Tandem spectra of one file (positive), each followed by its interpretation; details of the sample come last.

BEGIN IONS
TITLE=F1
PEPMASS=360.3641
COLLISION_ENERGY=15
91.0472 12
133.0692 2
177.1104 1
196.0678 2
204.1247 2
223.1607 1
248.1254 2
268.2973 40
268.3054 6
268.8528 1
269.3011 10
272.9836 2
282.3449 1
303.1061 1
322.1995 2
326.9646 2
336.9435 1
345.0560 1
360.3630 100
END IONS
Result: [M]+ of C25H46N; a weak lead is Cetalkonium, CCCCCCCCCCCCCCCC[N+](C)(C)Cc1ccccc1 or something close to it. A better scan would help confirm this. (p = 0.58). Elutes at 700 s.
Annotated peaks: 268.2973 = C18H38N+ loss of C7H8 | 360.3630 = C25H46N+ precursor
Chance of each structure for C25H46N [M]+: Cetalkonium, CCCCCCCCCCCCCCCC[N+](C)(C)Cc1ccccc1, p=58% | benzyl-diethyl-tetradecylazanium, CCCCCCCCCCCCCC[N+](CC)(CC)Cc1ccccc1, p=3% | none of these, p=39%

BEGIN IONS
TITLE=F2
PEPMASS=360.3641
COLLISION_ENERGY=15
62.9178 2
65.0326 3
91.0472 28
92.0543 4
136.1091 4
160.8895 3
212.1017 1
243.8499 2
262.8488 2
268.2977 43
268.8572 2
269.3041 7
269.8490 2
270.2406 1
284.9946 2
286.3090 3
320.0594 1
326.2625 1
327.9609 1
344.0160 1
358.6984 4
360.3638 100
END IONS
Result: [M]+ of C25H46N; a weak lead is Cetalkonium, CCCCCCCCCCCCCCCC[N+](C)(C)Cc1ccccc1 or something close to it. A better scan would help confirm this. (p = 0.58). Elutes at 700 s.
Annotated peaks: 268.2977 = C18H38N+ loss of C7H8 | 360.3638 = C25H46N+ precursor
Chance of each structure for C25H46N [M]+: Cetalkonium, CCCCCCCCCCCCCCCC[N+](C)(C)Cc1ccccc1, p=58% | benzyl-diethyl-tetradecylazanium, CCCCCCCCCCCCCC[N+](CC)(CC)Cc1ccccc1, p=3% | none of these, p=39%

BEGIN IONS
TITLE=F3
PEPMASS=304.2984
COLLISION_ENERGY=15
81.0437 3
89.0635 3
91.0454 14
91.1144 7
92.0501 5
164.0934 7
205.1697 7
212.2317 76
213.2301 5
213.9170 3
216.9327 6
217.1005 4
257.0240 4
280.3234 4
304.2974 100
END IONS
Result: Composition C21H38N+; not identified further. A better scan would help confirm this. Elutes at 704 s.

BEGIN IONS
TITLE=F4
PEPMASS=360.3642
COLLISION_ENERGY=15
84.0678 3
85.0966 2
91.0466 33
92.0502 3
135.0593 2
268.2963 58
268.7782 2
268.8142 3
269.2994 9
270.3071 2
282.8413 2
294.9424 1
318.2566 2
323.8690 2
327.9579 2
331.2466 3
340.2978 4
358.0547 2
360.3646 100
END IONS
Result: [M]+ of C25H46N; a weak lead is Cetalkonium, CCCCCCCCCCCCCCCC[N+](C)(C)Cc1ccccc1 or something close to it. A better scan would help confirm this. (p = 0.58). Elutes at 698 s.
Annotated peaks: 268.2963 = C18H38N+ loss of C7H8 | 360.3646 = C25H46N+ precursor
Chance of each structure for C25H46N [M]+: Cetalkonium, CCCCCCCCCCCCCCCC[N+](C)(C)Cc1ccccc1, p=58% | benzyl-diethyl-tetradecylazanium, CCCCCCCCCCCCCC[N+](CC)(CC)Cc1ccccc1, p=3% | none of these, p=39%

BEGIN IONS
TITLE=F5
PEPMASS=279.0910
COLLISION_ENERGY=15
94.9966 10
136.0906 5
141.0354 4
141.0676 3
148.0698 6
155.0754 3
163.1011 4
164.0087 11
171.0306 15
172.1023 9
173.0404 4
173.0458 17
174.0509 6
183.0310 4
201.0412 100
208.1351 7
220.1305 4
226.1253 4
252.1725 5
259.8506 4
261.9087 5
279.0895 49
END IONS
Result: Tentatively Triphenylphosphine oxide, O=P(c1ccccc1)(c1ccccc1)c1ccccc1 (C18H15OP, [M+H]+). Some main peaks are unassigned, so the spectrum may be mixed. Elutes at 700 s.

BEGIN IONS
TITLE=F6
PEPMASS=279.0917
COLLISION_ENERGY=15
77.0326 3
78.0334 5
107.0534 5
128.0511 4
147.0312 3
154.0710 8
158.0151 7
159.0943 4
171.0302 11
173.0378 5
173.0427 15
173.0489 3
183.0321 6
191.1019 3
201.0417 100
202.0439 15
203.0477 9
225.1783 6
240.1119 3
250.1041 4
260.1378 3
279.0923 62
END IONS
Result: Likely Triphenylphosphine oxide, O=P(c1ccccc1)(c1ccccc1)c1ccccc1 (C18H15OP, [M+H]+). Some main peaks are unassigned, so the spectrum may be mixed. Elutes at 699 s.

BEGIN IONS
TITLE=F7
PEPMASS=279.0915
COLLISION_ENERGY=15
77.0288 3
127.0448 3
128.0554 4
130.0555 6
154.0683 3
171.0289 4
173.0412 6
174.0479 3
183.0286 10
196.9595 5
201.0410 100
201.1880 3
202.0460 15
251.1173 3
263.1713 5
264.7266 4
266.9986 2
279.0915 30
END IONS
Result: Likely Triphenylphosphine oxide, O=P(c1ccccc1)(c1ccccc1)c1ccccc1 (C18H15OP, [M+H]+). Some main peaks are unassigned, so the spectrum may be mixed. Elutes at 697 s.

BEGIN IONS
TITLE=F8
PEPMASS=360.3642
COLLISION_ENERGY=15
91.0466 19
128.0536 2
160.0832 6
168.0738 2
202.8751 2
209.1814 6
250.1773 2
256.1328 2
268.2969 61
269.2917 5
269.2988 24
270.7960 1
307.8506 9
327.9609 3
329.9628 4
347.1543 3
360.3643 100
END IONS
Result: [M]+ of C25H46N; a weak lead is Cetalkonium, CCCCCCCCCCCCCCCC[N+](C)(C)Cc1ccccc1 or something close to it. A better scan would help confirm this. (p = 0.57). Elutes at 698 s.
Annotated peaks: 268.2969 = C18H38N+ loss of C7H8 | 360.3643 = C25H46N+ precursor
Chance of each structure for C25H46N [M]+: Cetalkonium, CCCCCCCCCCCCCCCC[N+](C)(C)Cc1ccccc1, p=57% | benzyl-diethyl-tetradecylazanium, CCCCCCCCCCCCCC[N+](CC)(CC)Cc1ccccc1, p=3% | none of these, p=40%

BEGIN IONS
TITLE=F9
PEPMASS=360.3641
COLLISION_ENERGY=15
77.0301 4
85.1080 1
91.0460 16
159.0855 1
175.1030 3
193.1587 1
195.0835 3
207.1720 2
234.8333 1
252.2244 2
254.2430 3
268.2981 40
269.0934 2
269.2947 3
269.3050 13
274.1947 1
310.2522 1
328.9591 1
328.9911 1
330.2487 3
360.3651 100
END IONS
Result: [M]+ of C25H46N; a weak lead is Cetalkonium, CCCCCCCCCCCCCCCC[N+](C)(C)Cc1ccccc1 or something close to it. A better scan would help confirm this. (p = 0.58). Elutes at 704 s.
Annotated peaks: 268.2981 = C18H38N+ loss of C7H8 | 360.3651 = C25H46N+ precursor
Chance of each structure for C25H46N [M]+: Cetalkonium, CCCCCCCCCCCCCCCC[N+](C)(C)Cc1ccccc1, p=58% | benzyl-diethyl-tetradecylazanium, CCCCCCCCCCCCCC[N+](CC)(CC)Cc1ccccc1, p=3% | none of these, p=39%

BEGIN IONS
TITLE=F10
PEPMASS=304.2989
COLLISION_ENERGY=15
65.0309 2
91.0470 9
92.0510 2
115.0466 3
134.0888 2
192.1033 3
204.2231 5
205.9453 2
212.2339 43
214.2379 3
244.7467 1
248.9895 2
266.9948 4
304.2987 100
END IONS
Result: [M]+ of C21H38N: Benzododecinium, CCCCCCCCCCCC[N+](C)(C)Cc1ccccc1, or an isomer much like it. Class: Benzene and substituted derivatives. A better scan would help confirm this. (p = 0.91). Elutes at 698 s.
Annotated peaks: 212.2339 = C14H30N+ loss of C7H8 | 304.2987 = C21H38N+ precursor
Chance of each structure for C21H38N [M]+: Benzododecinium, CCCCCCCCCCCC[N+](C)(C)Cc1ccccc1, p=91% | none of these, p=9%

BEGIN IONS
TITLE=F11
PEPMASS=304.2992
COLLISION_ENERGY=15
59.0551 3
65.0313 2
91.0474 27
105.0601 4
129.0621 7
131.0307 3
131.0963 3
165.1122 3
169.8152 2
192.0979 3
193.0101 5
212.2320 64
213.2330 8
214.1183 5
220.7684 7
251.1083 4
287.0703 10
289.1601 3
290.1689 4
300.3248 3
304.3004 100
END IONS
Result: Composition C21H38N+; not identified further. A better scan would help confirm this. Elutes at 700 s.

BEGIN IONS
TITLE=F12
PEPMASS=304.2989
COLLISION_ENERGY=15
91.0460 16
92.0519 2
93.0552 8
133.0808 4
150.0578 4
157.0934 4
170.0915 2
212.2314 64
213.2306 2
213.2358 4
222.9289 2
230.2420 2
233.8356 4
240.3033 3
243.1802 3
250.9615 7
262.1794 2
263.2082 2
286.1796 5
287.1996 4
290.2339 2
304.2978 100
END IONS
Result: Composition C21H38N+; not identified further. A better scan would help confirm this. Elutes at 699 s.

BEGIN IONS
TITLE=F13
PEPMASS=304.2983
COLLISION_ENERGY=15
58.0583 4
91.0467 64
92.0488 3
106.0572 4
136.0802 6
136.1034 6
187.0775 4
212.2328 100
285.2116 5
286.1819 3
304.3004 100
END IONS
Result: Composition C21H38N+; not identified further. Some main peaks are unassigned, so the spectrum may be mixed. Elutes at 697 s.

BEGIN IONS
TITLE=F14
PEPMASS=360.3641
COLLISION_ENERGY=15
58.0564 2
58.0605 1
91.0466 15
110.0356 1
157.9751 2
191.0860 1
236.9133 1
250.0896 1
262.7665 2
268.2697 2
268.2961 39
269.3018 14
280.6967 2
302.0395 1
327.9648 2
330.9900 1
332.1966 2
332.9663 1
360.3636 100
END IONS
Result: [M]+ of C25H46N; a weak lead is Cetalkonium, CCCCCCCCCCCCCCCC[N+](C)(C)Cc1ccccc1 or something close to it. A better scan would help confirm this. (p = 0.58). Elutes at 703 s.
Annotated peaks: 268.2961 = C18H38N+ loss of C7H8 | 360.3636 = C25H46N+ precursor
Chance of each structure for C25H46N [M]+: Cetalkonium, CCCCCCCCCCCCCCCC[N+](C)(C)Cc1ccccc1, p=58% | benzyl-diethyl-tetradecylazanium, CCCCCCCCCCCCCC[N+](CC)(CC)Cc1ccccc1, p=3% | none of these, p=39%

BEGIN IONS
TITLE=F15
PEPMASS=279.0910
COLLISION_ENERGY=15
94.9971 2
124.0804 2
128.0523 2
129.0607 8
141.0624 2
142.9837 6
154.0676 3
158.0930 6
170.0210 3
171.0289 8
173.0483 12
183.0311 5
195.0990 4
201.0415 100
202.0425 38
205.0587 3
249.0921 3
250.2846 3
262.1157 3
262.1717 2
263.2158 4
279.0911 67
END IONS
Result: Likely Triphenylphosphine oxide, O=P(c1ccccc1)(c1ccccc1)c1ccccc1 (C18H15OP, [M+H]+). Some main peaks are unassigned, so the spectrum may be mixed. Elutes at 702 s.

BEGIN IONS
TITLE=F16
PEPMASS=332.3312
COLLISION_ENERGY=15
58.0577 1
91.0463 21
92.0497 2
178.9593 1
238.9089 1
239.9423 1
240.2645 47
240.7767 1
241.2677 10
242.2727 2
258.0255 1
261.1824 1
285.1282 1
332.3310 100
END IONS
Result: Composition C23H42N+; not identified further. A better scan would help confirm this. Elutes at 703 s.

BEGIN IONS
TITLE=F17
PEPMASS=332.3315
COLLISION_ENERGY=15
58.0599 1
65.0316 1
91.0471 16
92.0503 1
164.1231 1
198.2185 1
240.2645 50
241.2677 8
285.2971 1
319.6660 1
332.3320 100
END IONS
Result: Composition C23H42N+; not identified further. A better scan would help confirm this. Elutes at 700 s.

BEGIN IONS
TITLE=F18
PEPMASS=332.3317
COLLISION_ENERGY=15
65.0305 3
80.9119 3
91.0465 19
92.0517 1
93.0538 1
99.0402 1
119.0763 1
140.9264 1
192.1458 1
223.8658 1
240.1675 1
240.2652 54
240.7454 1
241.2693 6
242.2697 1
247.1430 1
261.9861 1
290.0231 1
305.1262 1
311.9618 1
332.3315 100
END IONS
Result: [M]+ of C23H42N; probably Benzyl-dimethyl-tetradecylammonium, CCCCCCCCCCCCCC[N+](C)(C)Cc1ccccc1 or a near isomer. Class: Benzene and substituted derivatives. A better scan would help confirm this. (p = 0.90). Elutes at 697 s.
Annotated peaks: 240.2652 = C16H34N+ loss of C7H8 | 332.3315 = C23H42N+ precursor
Chance of each structure for C23H42N [M]+: Benzyl-dimethyl-tetradecylammonium, CCCCCCCCCCCCCC[N+](C)(C)Cc1ccccc1, p=90% | none of these, p=10%

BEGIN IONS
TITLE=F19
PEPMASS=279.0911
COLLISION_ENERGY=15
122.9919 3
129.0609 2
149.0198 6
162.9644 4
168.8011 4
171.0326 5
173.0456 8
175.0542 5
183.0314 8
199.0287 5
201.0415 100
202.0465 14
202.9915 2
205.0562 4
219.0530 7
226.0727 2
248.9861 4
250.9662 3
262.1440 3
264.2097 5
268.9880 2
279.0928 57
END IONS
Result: Best ion formula, uncertain: C18H16OP+. A better scan would help confirm this. Some main peaks are unassigned, so the spectrum may be mixed. Elutes at 703 s.

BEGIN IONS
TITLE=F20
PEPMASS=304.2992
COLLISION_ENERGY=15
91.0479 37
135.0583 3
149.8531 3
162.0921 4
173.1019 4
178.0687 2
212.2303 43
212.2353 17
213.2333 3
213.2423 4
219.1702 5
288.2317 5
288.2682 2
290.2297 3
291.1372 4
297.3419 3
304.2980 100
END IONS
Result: Composition C21H38N+; not identified further. A better scan would help confirm this. Elutes at 701 s.

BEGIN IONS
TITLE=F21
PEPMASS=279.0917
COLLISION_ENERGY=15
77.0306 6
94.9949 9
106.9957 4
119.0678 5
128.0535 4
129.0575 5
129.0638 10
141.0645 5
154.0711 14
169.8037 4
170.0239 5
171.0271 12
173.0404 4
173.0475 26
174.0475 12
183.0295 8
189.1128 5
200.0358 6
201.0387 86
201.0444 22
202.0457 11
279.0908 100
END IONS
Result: Composition C18H16OP+; not identified further. Some main peaks are unassigned, so the spectrum may be mixed. Elutes at 698 s.

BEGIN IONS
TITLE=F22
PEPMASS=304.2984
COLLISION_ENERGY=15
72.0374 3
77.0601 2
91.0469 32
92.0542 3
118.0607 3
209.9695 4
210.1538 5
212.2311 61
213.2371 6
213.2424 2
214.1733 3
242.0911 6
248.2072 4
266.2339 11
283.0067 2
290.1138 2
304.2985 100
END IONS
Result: Composition C21H38N+; not identified further. A better scan would help confirm this. Some main peaks are unassigned, so the spectrum may be mixed. Elutes at 703 s.

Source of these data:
Instrument: Waters SYNAPT G2-S
